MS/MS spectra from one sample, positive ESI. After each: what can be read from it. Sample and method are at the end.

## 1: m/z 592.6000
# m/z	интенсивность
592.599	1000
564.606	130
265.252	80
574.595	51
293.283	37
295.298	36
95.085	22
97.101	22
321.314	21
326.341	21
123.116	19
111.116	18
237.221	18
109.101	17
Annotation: C39H78NO2+; most likely C39H77NO2 as [M+H]+. No structure assigned. Retention 64.5 min.
Fragment ions: 592.599 precursor; 574.595 C39H76NO+ (loss of H2O); 564.606 C38H78NO+ (loss of CO); 326.341 C21H44NO+; 321.314 C22H41O+; 295.298 C20H39O+; 293.283 C20H37O+; 265.252 C18H33O+; 237.221 C16H29O+; 123.116 C9H15+; 111.116 C8H15+; 109.101 C8H13+; 97.101 C7H13+; 95.085 C7H11+

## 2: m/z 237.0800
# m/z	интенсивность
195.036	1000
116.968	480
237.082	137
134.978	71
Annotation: Probably not a sample metabolite as such: calcium adduct ion, CaC8H21O3S+. Retention 64.5 min.

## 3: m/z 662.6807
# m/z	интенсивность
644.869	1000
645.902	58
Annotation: Likely inorganic or metal-containing ion. This scan alone may not settle the call. Retention 64.6 min.

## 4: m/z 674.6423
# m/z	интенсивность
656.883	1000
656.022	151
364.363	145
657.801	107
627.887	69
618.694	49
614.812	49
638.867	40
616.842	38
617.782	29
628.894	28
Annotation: The ion is C44H84NO3+. This scan alone may not settle the call. Much of the strong signal is not assigned to this ion. Retention 64.6 min.

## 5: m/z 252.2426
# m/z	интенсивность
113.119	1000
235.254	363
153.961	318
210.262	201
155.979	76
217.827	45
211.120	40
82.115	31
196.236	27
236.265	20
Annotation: C15H30N3+; most likely C15H29N3 as [M+H]+. No structure assigned. This scan alone may not settle the call. Retention 64.7 min.

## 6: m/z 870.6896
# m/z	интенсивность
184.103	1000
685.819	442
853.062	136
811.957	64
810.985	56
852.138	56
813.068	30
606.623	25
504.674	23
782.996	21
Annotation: Tentative composition C50H97NO8P+. This scan alone may not settle the call. Retention 64.8 min.

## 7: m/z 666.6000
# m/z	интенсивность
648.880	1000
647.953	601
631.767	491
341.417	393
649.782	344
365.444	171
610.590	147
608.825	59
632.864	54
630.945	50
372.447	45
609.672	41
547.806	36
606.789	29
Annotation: Tentative composition C41H80NO5+. This scan alone may not settle the call. Much of the strong signal is not assigned to this ion. Retention 64.8 min.

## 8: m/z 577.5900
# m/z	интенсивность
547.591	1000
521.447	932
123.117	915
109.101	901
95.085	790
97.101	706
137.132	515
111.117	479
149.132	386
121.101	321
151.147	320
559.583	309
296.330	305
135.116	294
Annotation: C39H77O2+; most likely C39H76O2 as [M+H]+. No structure assigned. Retention 64.8 min.
Fragment ions: 559.583 C39H75O+ (loss of H2O); 151.147 C11H19+; 149.132 C11H17+; 137.132 C10H17+; 135.116 C10H15+; 123.117 C9H15+; 121.101 C9H13+; 111.117 C8H15+; 109.101 C8H13+; 97.101 C7H13+; 95.085 C7H11+

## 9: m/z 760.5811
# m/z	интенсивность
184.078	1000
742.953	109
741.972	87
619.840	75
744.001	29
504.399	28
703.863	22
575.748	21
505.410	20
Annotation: The ion is C42H83NO8P+. This scan alone may not settle the call. Much of the strong signal is not assigned to this ion. Retention 64.9 min.

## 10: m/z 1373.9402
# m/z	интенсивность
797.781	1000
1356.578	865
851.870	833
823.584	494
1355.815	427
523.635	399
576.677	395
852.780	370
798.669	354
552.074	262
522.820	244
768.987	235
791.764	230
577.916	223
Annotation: Tentative composition C75H139O17P2+. Another ion of the same compound would help confirm this. Much of the strong signal is not assigned to this ion. Retention 64.9 min.

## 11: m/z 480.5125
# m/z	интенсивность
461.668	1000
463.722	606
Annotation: Tentative composition C32H66NO+. This scan alone may not settle the call. Retention 65.0 min.

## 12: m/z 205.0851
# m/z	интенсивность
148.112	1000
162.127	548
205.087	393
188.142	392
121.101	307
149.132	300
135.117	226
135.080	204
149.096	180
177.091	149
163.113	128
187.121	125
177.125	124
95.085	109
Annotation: Tentative composition C12H13O3+. This spectrum alone may not be enough to confirm it. Retention 65.0 min.

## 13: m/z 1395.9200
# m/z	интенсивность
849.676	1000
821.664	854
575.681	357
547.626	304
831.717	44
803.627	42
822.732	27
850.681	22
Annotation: Tentative composition C75H138NaO17P2+. This scan alone may not settle the call. Much of the strong signal is not assigned to this ion. Retention 65.0 min.

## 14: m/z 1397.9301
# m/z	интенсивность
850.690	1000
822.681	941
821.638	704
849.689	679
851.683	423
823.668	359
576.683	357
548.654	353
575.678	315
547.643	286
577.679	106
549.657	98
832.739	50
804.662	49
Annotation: Tentative composition C75H138NaO17P2+. The selected precursor is its M+2 isotope peak. Retention 65.1 min.

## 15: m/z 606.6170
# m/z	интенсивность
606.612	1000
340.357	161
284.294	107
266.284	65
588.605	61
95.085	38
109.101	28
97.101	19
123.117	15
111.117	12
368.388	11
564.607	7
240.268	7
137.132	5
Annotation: A weak lead: Cer 40:0;O2, C40H81NO3, [M+H-H2O]+. Retention 65.1 min.
Fragment ions: 606.612 precursor; 588.605 C40H78NO+ (loss of H2O); 564.607 C38H78NO+ (loss of C2H2O); 368.388 C24H50NO+; 340.357 C22H46NO+; 284.294 C18H38NO+; 266.284 C18H36N+; 240.268 C16H34N+; 123.117 C9H15+; 111.117 C8H15+; 109.101 C8H13+; 97.101 C7H13+; 95.085 C7H11+

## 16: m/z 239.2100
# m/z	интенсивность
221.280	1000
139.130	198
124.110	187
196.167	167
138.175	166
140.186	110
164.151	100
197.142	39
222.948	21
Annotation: The ion is C14H27N2O+. This scan alone may not settle the call. Much of the strong signal is not assigned to this ion. Retention 65.1 min.

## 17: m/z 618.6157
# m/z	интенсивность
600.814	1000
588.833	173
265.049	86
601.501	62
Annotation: The ion is C41H80NO2+. This scan alone may not settle the call. Much of the strong signal is not assigned to this ion. Retention 65.2 min.

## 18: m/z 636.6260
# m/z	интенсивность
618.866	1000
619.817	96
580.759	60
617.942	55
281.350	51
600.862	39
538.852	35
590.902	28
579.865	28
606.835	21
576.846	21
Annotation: Tentative composition C41H82NO3+. Retention 65.2 min.

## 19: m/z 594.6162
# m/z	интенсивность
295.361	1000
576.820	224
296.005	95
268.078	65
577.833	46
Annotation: The ion is C39H80NO2+. This scan alone may not settle the call. Much of the strong signal is not assigned to this ion. Retention 65.2 min.

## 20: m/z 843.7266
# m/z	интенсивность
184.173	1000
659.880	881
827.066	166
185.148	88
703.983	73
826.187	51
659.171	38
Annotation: Tentative composition C49H100N2O6P+. This scan alone may not settle the call. Much of the strong signal is not assigned to this ion. Retention 65.3 min.

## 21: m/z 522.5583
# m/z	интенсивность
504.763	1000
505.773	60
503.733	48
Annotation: The ion is C35H72NO+. This scan alone may not settle the call. Retention 65.3 min.

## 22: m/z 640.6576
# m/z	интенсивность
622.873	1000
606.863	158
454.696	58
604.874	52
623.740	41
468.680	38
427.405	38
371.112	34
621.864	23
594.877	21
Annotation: Tentative composition C41H86NO3+. This scan alone may not settle the call. Much of the strong signal is not assigned to this ion. Retention 65.4 min.

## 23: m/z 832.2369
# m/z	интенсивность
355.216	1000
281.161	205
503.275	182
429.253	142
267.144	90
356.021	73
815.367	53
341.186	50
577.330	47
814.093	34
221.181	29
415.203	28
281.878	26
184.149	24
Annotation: Likely siloxane background ion. This scan alone may not settle the call. Retention 65.4 min.

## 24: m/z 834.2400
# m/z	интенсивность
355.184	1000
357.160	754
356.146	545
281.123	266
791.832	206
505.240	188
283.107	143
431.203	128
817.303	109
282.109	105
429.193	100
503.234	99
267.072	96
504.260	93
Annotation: Likely siloxane background ion. This scan alone may not settle the call. Retention 65.4 min.

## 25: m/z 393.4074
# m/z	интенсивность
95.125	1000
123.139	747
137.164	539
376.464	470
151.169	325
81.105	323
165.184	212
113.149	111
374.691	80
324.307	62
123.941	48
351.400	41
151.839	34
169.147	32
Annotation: The ion is C27H53O+. This scan alone may not settle the call. Much of the strong signal is not assigned to this ion. Retention 65.5 min.

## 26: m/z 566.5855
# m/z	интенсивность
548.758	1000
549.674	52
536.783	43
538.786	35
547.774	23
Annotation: Tentative composition C37H76NO2+. Much of the strong signal is not assigned to this ion. Retention 65.5 min.

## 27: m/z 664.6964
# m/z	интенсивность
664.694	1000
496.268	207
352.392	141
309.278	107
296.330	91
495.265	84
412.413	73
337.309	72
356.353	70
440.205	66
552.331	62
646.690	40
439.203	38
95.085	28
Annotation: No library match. No confident formula. Fragments with one fitting formula: 95.085 C7H11+. Retention 65.5 min.

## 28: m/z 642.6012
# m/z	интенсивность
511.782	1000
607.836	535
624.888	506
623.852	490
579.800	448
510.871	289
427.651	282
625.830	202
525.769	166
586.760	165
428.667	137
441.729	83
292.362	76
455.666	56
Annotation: Tentative composition C39H80NO5+. Much of the strong signal is not assigned to this ion. Retention 65.6 min.

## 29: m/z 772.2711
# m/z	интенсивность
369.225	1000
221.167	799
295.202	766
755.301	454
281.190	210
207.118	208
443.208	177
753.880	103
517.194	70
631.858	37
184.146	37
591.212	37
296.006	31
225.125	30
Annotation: Likely siloxane background ion. This scan alone may not settle the call. Retention 65.6 min.

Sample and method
Species: Homo sapiens
Acquired on: LTQ Orbitrap Velos
Sample: time: 12 h; method: lipidomics LC-MS/MS positive mode, HSS T3 column, LTQ Orbitrap Velos; material: primary human airway epithelial cells; treatment: icMERS-CoV infection
Data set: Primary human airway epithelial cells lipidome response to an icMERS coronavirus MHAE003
